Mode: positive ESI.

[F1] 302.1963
m/z: 83.0497 | I: 355 <C5H7O+> / m/z: 95.0861 | I: 368 <C7H11+> /
m/z: 97.0653 | I: 609 <C6H9O+> / m/z: 101.0601 | I: 745 <C5H9O2+> /
m/z: 121.0651 | I: 438 <C8H9O+> / m/z: 123.0807 | I: 664 /
m/z: 137.0960 | I: 340 <C9H13O+> / m/z: 139.0755 | I: 329 <C8H11O2+> /
m/z: 179.1068 | I: 999 / m/z: 239.1277 | I: 472 <C13H19O4+ (loss of C2H9NO)>
Annotation: Ion C15H28NO5+, likely [M+NH4]+ of C15H24O5; structure open. Estimated probability 0.95. Observed at 5.1 min.

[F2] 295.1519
m/z: 90.9773 | I: 55 / m/z: 123.0421 | I: 55 <C5H8NaO2+> /
m/z: 123.0808 | I: 46 / m/z: 135.0802 | I: 31 <C9H11O+> /
m/z: 139.0751 | I: 27 <C8H11O2+> / m/z: 221.1149 | I: 123 <C11H18NaO3+ (loss of C3H6O2)> /
m/z: 235.1315 | I: 48 <C12H20NaO3+ (loss of C2H4O2)> / m/z: 237.1101 | I: 118 <C11H18NaO4+ (loss of C3H6O)> /
m/z: 277.1429 | I: 31 <C14H22NaO4+ (loss of H2O)> / m/z: 295.1513 | I: 999 <C14H24NaO5+ precursor>
Annotation: Best ion formula, uncertain: C14H24NaO5+. Estimated probability 0.81. Observed at 5.3 min.

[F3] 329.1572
m/z: 95.0472 | I: 24 <C4H8NaO+> / m/z: 123.0419 | I: 67 <C5H8NaO2+> /
m/z: 125.0211 | I: 21 <C4H6NaO3+> / m/z: 137.0574 | I: 98 <C6H10NaO2+> /
m/z: 138.0653 | I: 27 / m/z: 181.0840 | I: 33 <C8H14NaO3+> /
m/z: 183.0629 | I: 145 <C7H12NaO4+> / m/z: 197.0785 | I: 70 <C8H14NaO4+> /
m/z: 255.1203 | I: 167 <C11H20NaO5+ (loss of C3H6O2)> / m/z: 329.1573 | I: 999 <C14H26NaO7+ precursor>
Annotation: Ion C14H26NaO7+, likely [M+Na]+ of C14H26O7; structure open. Estimated probability 0.83. Observed at 5.3 min.

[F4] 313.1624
m/z: 95.0859 | I: 48 <C7H11+> / m/z: 97.0651 | I: 92 <C6H9O+> /
m/z: 123.0807 | I: 98 / m/z: 139.0366 | I: 158 <C5H8NaO3+> /
m/z: 192.9112 | I: 58 / m/z: 197.0785 | I: 999 <C8H14NaO4+> /
m/z: 248.9005 | I: 141 / m/z: 253.1410 | I: 942 <C12H22NaO4+ (loss of C2H4O2)> /
m/z: 266.9096 | I: 52 / m/z: 313.1622 | I: 363 <C14H26NaO6+ precursor>
Annotation: Ion C14H26NaO6+, likely [M+Na]+ of C14H26O6; structure open. Estimated probability 0.72. Observed at 6.1 min.

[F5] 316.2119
m/z: 97.0654 | I: 349 <C6H9O+> / m/z: 111.0810 | I: 329 <C7H11O+> /
m/z: 115.0757 | I: 352 <C6H11O2+> / m/z: 123.0807 | I: 503 /
m/z: 153.0910 | I: 542 <C9H13O2+> / m/z: 193.1228 | I: 390 /
m/z: 195.1018 | I: 341 / m/z: 239.1279 | I: 360 <C13H19O4+ (loss of C3H11NO)> /
m/z: 253.1436 | I: 975 <C14H21O4+ (loss of C2H9NO)> / m/z: 288.1234 | I: 999
Annotation: Best ion formula, uncertain: C16H30NO5+. Estimated probability 0.60. Observed at 5.9 min.

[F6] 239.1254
m/z: 85.0290 | I: 284 <C4H5O2+> / m/z: 97.0653 | I: 927 <C6H9O+> /
m/z: 109.1016 | I: 320 <C8H13+> / m/z: 123.0443 | I: 832 <C7H7O2+> /
m/z: 123.0807 | I: 999 / m/z: 153.0909 | I: 188 <C9H13O2+ (loss of C2H7NaO2)> /
m/z: 163.0755 | I: 226 / m/z: 165.0888 | I: 703 <C8H14NaO2+ (loss of C3H6O2)> /
m/z: 181.0857 | I: 597 / m/z: 239.1258 | I: 608 <C11H20NaO4+ precursor>
Annotation: Best ion formula, uncertain: C11H20NaO4+. The call may need more than this one scan. Estimated probability 0.78. Observed at 5.4 min.

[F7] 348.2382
m/z: 95.0862 | I: 173 <C7H11+> / m/z: 97.0653 | I: 999 <C6H9O+> /
m/z: 113.0600 | I: 876 <C6H9O2+> / m/z: 123.0808 | I: 206 /
m/z: 141.0911 | I: 334 <C8H13O2+> / m/z: 161.1321 | I: 244 <C12H17+> /
m/z: 169.1223 | I: 185 <C10H17O2+> / m/z: 207.1380 | I: 504 /
m/z: 225.1484 | I: 226 / m/z: 307.1511 | I: 239
Annotation: Ion C17H34NO6+, likely [M+NH4]+ of C17H30O6; structure open. Estimated probability 0.77. Observed at 5.4 min.

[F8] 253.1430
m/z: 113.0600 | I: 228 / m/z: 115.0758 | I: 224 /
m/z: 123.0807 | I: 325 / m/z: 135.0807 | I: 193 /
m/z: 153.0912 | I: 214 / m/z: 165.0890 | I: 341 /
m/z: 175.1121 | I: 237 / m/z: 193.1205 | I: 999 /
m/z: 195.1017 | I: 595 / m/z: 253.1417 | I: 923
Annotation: Fragments with one fitting formula: 135.0807 C9H11O+, 115.0758 C6H11O2+, 113.0600 C6H9O2+. Observed at 5.8 min.

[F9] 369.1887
m/z: 123.0418 | I: 372 <C5H8NaO2+> / m/z: 123.0804 | I: 126 /
m/z: 137.0575 | I: 207 <C6H10NaO2+> / m/z: 177.0898 | I: 98 <C9H14NaO2+> /
m/z: 179.1044 | I: 719 <C9H16NaO2+> / m/z: 181.0836 | I: 181 <C8H14NaO3+> /
m/z: 197.0786 | I: 725 <C8H14NaO4+> / m/z: 223.0942 | I: 402 <C10H16NaO4+> /
m/z: 295.1523 | I: 215 <C14H24NaO5+ (loss of C3H6O2)> / m/z: 369.1883 | I: 999 <C17H30NaO7+ precursor>
Annotation: Ion C17H30NaO7+, likely [M+Na]+ of C17H30O7; structure open. Estimated probability 0.81. Observed at 6.1 min.

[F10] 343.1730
m/z: 97.0652 | I: 90 <C6H9O+> / m/z: 109.0654 | I: 76 <C7H9O+> /
m/z: 123.0419 | I: 368 <C5H8NaO2+> / m/z: 123.0809 | I: 92 /
m/z: 137.0579 | I: 75 <C6H10NaO2+> / m/z: 139.0748 | I: 82 <C8H11O2+> /
m/z: 181.0837 | I: 134 <C8H14NaO3+> / m/z: 183.0630 | I: 134 <C7H12NaO4+> /
m/z: 255.1202 | I: 588 <C11H20NaO5+ (loss of C4H8O2)> / m/z: 343.1730 | I: 999 <C15H28NaO7+ precursor>
Annotation: Best ion formula, uncertain: C15H28NaO7+. Estimated probability 0.59. Observed at 5.5 min.

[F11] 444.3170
m/z: 83.0498 | I: 305 <C5H7O+> / m/z: 87.0451 | I: 35 /
m/z: 101.0602 | I: 999 <C5H9O2+> / m/z: 115.0757 | I: 74 <C6H11O2+> /
m/z: 117.0554 | I: 32 / m/z: 117.0912 | I: 131 <C6H13O2+> /
m/z: 141.0911 | I: 88 <C8H13O2+> / m/z: 159.1017 | I: 308 <C8H15O3+> /
m/z: 217.1436 | I: 324 <C11H21O4+> / m/z: 275.1864 | I: 33
Annotation: Ion C20H46NO9+, likely [M+NH4]+ of C20H42O9; structure open. Class: Organooxygen compounds. Estimated probability 0.82. Observed at 6.1 min.

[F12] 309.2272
m/z: 99.0810 | I: 53 <C6H11O+> / m/z: 115.0757 | I: 52 <C6H11O2+> /
m/z: 117.0914 | I: 999 <C6H13O2+> / m/z: 126.0528 | I: 375 /
m/z: 175.1330 | I: 183 <C9H19O3+> / m/z: 184.1697 | I: 369 /
m/z: 206.1517 | I: 344 / m/z: 249.1096 | I: 54 /
m/z: 251.1259 | I: 44 / m/z: 251.2093 | I: 484
Annotation: Ion C15H33O6+, likely [M+H]+ of C15H32O6; structure open. This scan alone may not settle the call. Estimated probability 0.91. Observed at 5.4 min.
Structure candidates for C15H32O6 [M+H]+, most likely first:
- 0.09 OCCCOCCCOCCCOCCCOCCCO
- 0.04 PPG (5), CC(O)COC(C)COC(C)COC(C)COC(C)CO
- 0.87 something else

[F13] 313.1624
m/z: 97.0652 | I: 162 <C6H9O+> / m/z: 109.0652 | I: 79 <C7H9O+> /
m/z: 113.0601 | I: 66 <C6H9O2+> / m/z: 123.0807 | I: 345 /
m/z: 125.0601 | I: 78 <C7H9O2+> / m/z: 192.9110 | I: 110 /
m/z: 220.9060 | I: 71 / m/z: 248.9009 | I: 193 /
m/z: 266.9112 | I: 97 / m/z: 313.1621 | I: 999 <C14H26NaO6+ precursor>
Annotation: Best ion formula, uncertain: C14H26NaO6+. This scan alone may not settle the call. Estimated probability 0.69. Observed at 6.0 min.

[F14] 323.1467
m/z: 109.0653 | I: 37 <C7H9O+> / m/z: 123.0419 | I: 66 <C5H8NaO2+> /
m/z: 123.0807 | I: 47 / m/z: 209.0785 | I: 177 <C9H14NaO4+> /
m/z: 245.1320 | I: 57 / m/z: 259.0852 | I: 69 /
m/z: 263.1254 | I: 117 <C13H20NaO4+ (loss of C2H4O2)> / m/z: 277.1524 | I: 31 /
m/z: 305.1483 | I: 136 / m/z: 323.1469 | I: 999 <C15H24NaO6+ precursor>
Annotation: Ion C15H24NaO6+, likely [M+Na]+ of C15H24O6; structure open. Estimated probability 0.85. Observed at 6.0 min.

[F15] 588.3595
m/z: 87.0445 | I: 171 <C4H7O2+> / m/z: 89.0604 | I: 330 <C4H9O2+> /
m/z: 97.0653 | I: 312 <C6H9O+> / m/z: 99.0445 | I: 999 <C5H7O2+> /
m/z: 101.0604 | I: 56 <C5H9O2+> / m/z: 115.0757 | I: 132 <C6H11O2+> /
m/z: 133.0858 | I: 250 <C6H13O3+> / m/z: 157.0862 | I: 196 <C8H13O3+> /
m/z: 177.1126 | I: 78 <C8H17O4+> / m/z: 415.2539 | I: 197 <C18H39O10+>
Annotation: Best ion formula, uncertain: C26H54NO13+. Estimated probability 0.81. Observed at 6.1 min.

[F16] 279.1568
m/z: 87.0447 | I: 35 <C4H7O2+> / m/z: 123.0807 | I: 25 /
m/z: 149.0237 | I: 26 / m/z: 163.0738 | I: 30 <C8H12NaO2+> /
m/z: 219.0578 | I: 22 / m/z: 219.0997 | I: 88 <C11H16NaO3+ (loss of C3H8O)> /
m/z: 219.1376 | I: 66 / m/z: 221.1151 | I: 517 <C11H18NaO3+ (loss of C3H6O)> /
m/z: 261.1487 | I: 25 / m/z: 279.1572 | I: 999 <C14H24NaO4+ precursor>
Annotation: Ion C14H24NaO4+, likely [M+Na]+ of C14H24O4; structure open. Estimated probability 0.81. Observed at 5.9 min.

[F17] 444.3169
m/z: 83.0498 | I: 301 <C5H7O+> / m/z: 97.0654 | I: 44 <C6H9O+> /
m/z: 101.0602 | I: 999 <C5H9O2+> / m/z: 115.0757 | I: 72 <C6H11O2+> /
m/z: 117.0915 | I: 91 <C6H13O2+> / m/z: 123.0810 | I: 48 /
m/z: 141.0911 | I: 99 <C8H13O2+> / m/z: 159.1017 | I: 295 <C8H15O3+> /
m/z: 217.1436 | I: 326 <C11H21O4+> / m/z: 275.1863 | I: 49
Annotation: Ion C20H46NO9+, likely [M+NH4]+ of C20H42O9; structure open. Class: Organooxygen compounds. Estimated probability 0.82. Observed at 6.2 min.

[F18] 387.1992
m/z: 97.0657 | I: 40 <C6H9O+> / m/z: 101.0602 | I: 79 <C5H9O2+> /
m/z: 123.0419 | I: 151 <C5H8NaO2+> / m/z: 123.0812 | I: 50 /
m/z: 181.0838 | I: 177 <C8H14NaO3+> / m/z: 183.0630 | I: 243 <C7H12NaO4+> /
m/z: 195.0996 | I: 110 <C9H16NaO3+> / m/z: 197.0791 | I: 54 <C8H14NaO4+> /
m/z: 255.1203 | I: 574 <C11H20NaO5+> / m/z: 387.1990 | I: 999 <C17H32NaO8+ precursor>
Annotation: Ion C17H32NaO8+, likely [M+Na]+ of C17H32O8; structure open. Estimated probability 0.79. Observed at 5.6 min.

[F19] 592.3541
m/z: 87.0447 | I: 153 <C4H7O2+> / m/z: 89.0603 | I: 999 <C4H9O2+> /
m/z: 117.0547 | I: 50 <C5H9O3+> / m/z: 131.0705 | I: 43 <C6H11O3+> /
m/z: 133.0861 | I: 649 <C6H13O3+> / m/z: 175.0965 | I: 29 /
m/z: 177.1120 | I: 153 <C8H17O4+> / m/z: 205.1070 | I: 137 <C9H17O5+> /
m/z: 547.3320 | I: 34 / m/z: 575.3267 | I: 39
Annotation: Ion C25H54NO14+, likely [M+NH4]+ of C25H50O14; structure open. Class: Carboxylic acids and derivatives. Estimated probability 0.85. Observed at 5.0 min.
Structure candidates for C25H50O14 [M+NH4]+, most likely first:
- 0.13 O=C(O)CCOCCOCCOCCOCCOCCOCCOCCOCCOCCOCCOCCO
- 0.12 O=COCCOCCOCCOCCOCCOCCOCCOCCOCCOCCOCCOCCO (in silico)
- 0.09 COC(=O)COCCOCCOCCOCCOCCOCCOCCOCCOCCOCCOCCO
- 0.66 something else

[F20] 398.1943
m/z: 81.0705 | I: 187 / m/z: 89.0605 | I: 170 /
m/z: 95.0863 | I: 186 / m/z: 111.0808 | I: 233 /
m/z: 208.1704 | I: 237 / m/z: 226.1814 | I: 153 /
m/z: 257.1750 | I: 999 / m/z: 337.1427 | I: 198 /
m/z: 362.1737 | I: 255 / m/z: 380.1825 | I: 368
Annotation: Losses from the precursor: 2 H2O to 362.1737, C2H8NO4P to 257.1750. Fragments with one fitting formula: 111.0808 C7H11O+, 95.0863 C7H11+, 89.0605 C4H9O2+, 81.0705 C6H9+. Observed at 5.7 min.

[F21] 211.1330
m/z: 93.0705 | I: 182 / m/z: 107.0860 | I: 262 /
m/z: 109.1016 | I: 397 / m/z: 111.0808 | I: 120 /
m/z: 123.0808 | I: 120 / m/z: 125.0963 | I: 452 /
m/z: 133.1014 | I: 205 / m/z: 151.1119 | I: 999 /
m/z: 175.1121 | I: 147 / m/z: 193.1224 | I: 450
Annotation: Losses from the precursor: H2O to 193.1224, 2 H2O to 175.1121, C2H4O2 to 151.1119. Fragments with one fitting formula: 151.1119 C10H15O+, 133.1014 C10H13+, 125.0963 C8H13O+, 111.0808 C7H11O+, 109.1016 C8H13+, 107.0860 C8H11+, 93.0705 C7H9+. Observed at 6.0 min.

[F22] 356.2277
m/z: 87.0447 | I: 999 <C4H7O2+> / m/z: 89.0603 | I: 237 <C4H9O2+> /
m/z: 101.0603 | I: 67 <C5H9O2+> / m/z: 113.0599 | I: 78 <C6H9O2+> /
m/z: 131.0704 | I: 240 <C6H11O3+> / m/z: 133.0860 | I: 116 <C6H13O3+> /
m/z: 175.0968 | I: 68 <C8H15O4+> / m/z: 219.1232 | I: 96 /
m/z: 324.2010 | I: 38 / m/z: 356.2281 | I: 152 <C15H34NO8+ precursor>
Annotation: Ion C15H34NO8+, likely [M+NH4]+ of C15H30O8; structure open. Estimated probability 0.80. Observed at 4.4 min.

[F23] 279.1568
m/z: 80.9485 | I: 22 / m/z: 125.0213 | I: 28 /
m/z: 129.0913 | I: 51 <C7H13O2+> / m/z: 149.0237 | I: 23 /
m/z: 219.0998 | I: 47 <C11H16NaO3+ (loss of C3H8O)> / m/z: 219.1378 | I: 23 /
m/z: 221.1150 | I: 765 <C11H18NaO3+ (loss of C3H6O)> / m/z: 233.1151 | I: 98 <C12H18NaO3+ (loss of C2H6O)> /
m/z: 261.1476 | I: 25 / m/z: 279.1565 | I: 999 <C14H24NaO4+ precursor>
Annotation: Ion C14H24NaO4+, likely [M+Na]+ of C14H24O4; structure open. Estimated probability 0.81. Observed at 6.0 min.

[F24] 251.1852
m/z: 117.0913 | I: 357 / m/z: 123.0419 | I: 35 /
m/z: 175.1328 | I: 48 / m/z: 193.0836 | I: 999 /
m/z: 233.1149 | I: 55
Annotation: Ion C12H27O5+, likely [M+H]+ of C12H26O5; structure open. Observed at 4.6 min.

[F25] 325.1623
m/z: 97.0653 | I: 62 <C6H9O+> / m/z: 115.0758 | I: 174 <C6H11O2+> /
m/z: 116.0790 | I: 101 / m/z: 123.0804 | I: 27 /
m/z: 139.0370 | I: 36 <C5H8NaO3+> / m/z: 197.0785 | I: 94 <C8H14NaO4+> /
m/z: 251.0891 | I: 42 <C11H16NaO5+ (loss of C4H10O)> / m/z: 265.1414 | I: 50 <C13H22NaO4+ (loss of C2H4O2)> /
m/z: 307.1517 | I: 69 <C15H24NaO5+ (loss of H2O)> / m/z: 325.1622 | I: 999 <C15H26NaO6+ precursor>
Annotation: Ion C15H26NaO6+, likely [M+Na]+ of C15H26O6; structure open. Estimated probability 0.85. Observed at 5.5 min.

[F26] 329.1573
m/z: 95.0472 | I: 47 <C4H8NaO+> / m/z: 97.0653 | I: 53 <C6H9O+> /
m/z: 123.0419 | I: 169 <C5H8NaO2+> / m/z: 137.0574 | I: 242 <C6H10NaO2+> /
m/z: 138.0653 | I: 70 / m/z: 181.0836 | I: 85 <C8H14NaO3+> /
m/z: 183.0629 | I: 233 <C7H12NaO4+> / m/z: 197.0785 | I: 109 <C8H14NaO4+> /
m/z: 255.1203 | I: 527 <C11H20NaO5+ (loss of C3H6O2)> / m/z: 329.1568 | I: 999 <C14H26NaO7+ precursor>
Annotation: Ion C14H26NaO7+, likely [M+Na]+ of C14H26O7; structure open. Estimated probability 0.82. Observed at 5.1 min.

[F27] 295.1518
m/z: 95.0861 | I: 43 <C7H11+> / m/z: 97.0653 | I: 99 <C6H9O+> /
m/z: 109.1016 | I: 60 <C8H13+> / m/z: 121.1014 | I: 63 <C9H13+> /
m/z: 137.0961 | I: 50 <C9H13O+> / m/z: 155.1067 | I: 369 <C9H15O2+> /
m/z: 177.0889 | I: 38 / m/z: 197.0123 | I: 71 /
m/z: 235.1306 | I: 999 <C12H20NaO3+ (loss of C2H4O2)> / m/z: 295.1517 | I: 362 <C14H24NaO5+ precursor>
Annotation: Best ion formula, uncertain: C14H24NaO5+. Estimated probability 0.80. Observed at 5.7 min.

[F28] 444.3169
m/z: 83.0498 | I: 315 <C5H7O+> / m/z: 89.0603 | I: 46 <C4H9O2+> /
m/z: 101.0602 | I: 999 <C5H9O2+> / m/z: 115.0757 | I: 67 <C6H11O2+> /
m/z: 117.0914 | I: 115 <C6H13O2+> / m/z: 133.0860 | I: 42 <C6H13O3+> /
m/z: 141.0912 | I: 94 <C8H13O2+> / m/z: 159.1017 | I: 312 <C8H15O3+> /
m/z: 217.1436 | I: 307 <C11H21O4+> / m/z: 275.1859 | I: 39
Annotation: Ion C20H46NO9+, likely [M+NH4]+ of C20H42O9; structure open. Class: Organooxygen compounds. Estimated probability 0.83. Observed at 6.0 min.

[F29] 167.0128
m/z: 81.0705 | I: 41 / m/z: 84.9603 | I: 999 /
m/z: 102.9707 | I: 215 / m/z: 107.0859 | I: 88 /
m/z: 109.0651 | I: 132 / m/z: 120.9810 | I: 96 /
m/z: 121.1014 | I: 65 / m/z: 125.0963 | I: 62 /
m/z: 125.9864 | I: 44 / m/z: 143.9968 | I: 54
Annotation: Probably not a sample metabolite as such: calcium adduct ion, CaC5H7N2O2+. Estimated probability 0.54. Observed at 4.8 min.

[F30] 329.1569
m/z: 89.0603 | I: 46 <C4H9O2+> / m/z: 123.0419 | I: 99 <C5H8NaO2+> /
m/z: 137.0575 | I: 63 <C6H10NaO2+> / m/z: 138.0651 | I: 27 /
m/z: 181.0836 | I: 115 <C8H14NaO3+> / m/z: 183.0630 | I: 50 <C7H12NaO4+> /
m/z: 197.0786 | I: 103 <C8H14NaO4+> / m/z: 255.1204 | I: 61 <C11H20NaO5+ (loss of C3H6O2)> /
m/z: 269.1357 | I: 38 <C12H22NaO5+ (loss of C2H4O2)> / m/z: 329.1569 | I: 999 <C14H26NaO7+ precursor>
Annotation: Ion C14H26NaO7+, likely [M+Na]+ of C14H26O7; structure open. Estimated probability 0.79. Observed at 4.7 min.

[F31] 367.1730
m/z: 89.0602 | I: 111 <C4H9O2+> / m/z: 123.0422 | I: 104 <C5H8NaO2+> /
m/z: 123.0809 | I: 91 / m/z: 133.0862 | I: 85 <C6H13O3+> /
m/z: 197.0784 | I: 114 <C8H14NaO4+> / m/z: 237.1105 | I: 89 <C11H18NaO4+> /
m/z: 293.1355 | I: 115 / m/z: 307.1503 | I: 141 /
m/z: 349.1616 | I: 76 / m/z: 367.1727 | I: 999 <C17H28NaO7+ precursor>
Annotation: Best ion formula, uncertain: C17H28NaO7+. Estimated probability 0.71. Observed at 6.1 min.

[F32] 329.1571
m/z: 97.0653 | I: 405 <C6H9O+> / m/z: 123.0418 | I: 221 <C5H8NaO2+> /
m/z: 137.0579 | I: 173 <C6H10NaO2+> / m/z: 139.0756 | I: 190 <C8H11O2+> /
m/z: 175.1118 | I: 138 <C12H15O+> / m/z: 181.0841 | I: 156 <C8H14NaO3+> /
m/z: 183.0632 | I: 207 <C7H12NaO4+> / m/z: 197.0796 | I: 143 <C8H14NaO4+> /
m/z: 255.1203 | I: 399 <C11H20NaO5+ (loss of C3H6O2)> / m/z: 329.1570 | I: 999 <C14H26NaO7+ precursor>
Annotation: Best ion formula, uncertain: C14H26NaO7+. Estimated probability 0.75. Observed at 4.9 min.

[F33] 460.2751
m/z: 87.0446 | I: 484 <C4H7O2+> / m/z: 89.0603 | I: 999 <C4H9O2+> /
m/z: 103.0756 | I: 65 <C5H11O2+> / m/z: 131.0704 | I: 141 <C6H11O3+> /
m/z: 133.0861 | I: 730 <C6H13O3+> / m/z: 147.1014 | I: 57 <C7H15O3+> /
m/z: 175.0968 | I: 82 <C8H15O4+> / m/z: 177.1126 | I: 144 <C8H17O4+> /
m/z: 327.2016 | I: 80 <C14H31O8+> / m/z: 443.2867 | I: 42
Annotation: Ion C19H42NO11+, likely [M+NH4]+ of C19H38O11; structure open. Estimated probability 0.79. Observed at 4.6 min.
Structure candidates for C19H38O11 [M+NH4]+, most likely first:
- 0.48 O=C(O)CCOCCOCCOCCOCCOCCOCCOCCOCCO
- 0.13 COC(=O)COCCOCCOCCOCCOCCOCCOCCOCCO
- 0.39 something else

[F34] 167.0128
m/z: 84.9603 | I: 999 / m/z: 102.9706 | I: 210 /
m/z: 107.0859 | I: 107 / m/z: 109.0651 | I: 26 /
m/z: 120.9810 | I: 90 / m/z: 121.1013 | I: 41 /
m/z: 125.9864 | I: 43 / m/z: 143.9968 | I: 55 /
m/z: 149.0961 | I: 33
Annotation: Likely inorganic or metal-containing ion. Estimated probability 0.80. Observed at 4.5 min.

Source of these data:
Acquired on: Q Exactive
Run type: blank
Data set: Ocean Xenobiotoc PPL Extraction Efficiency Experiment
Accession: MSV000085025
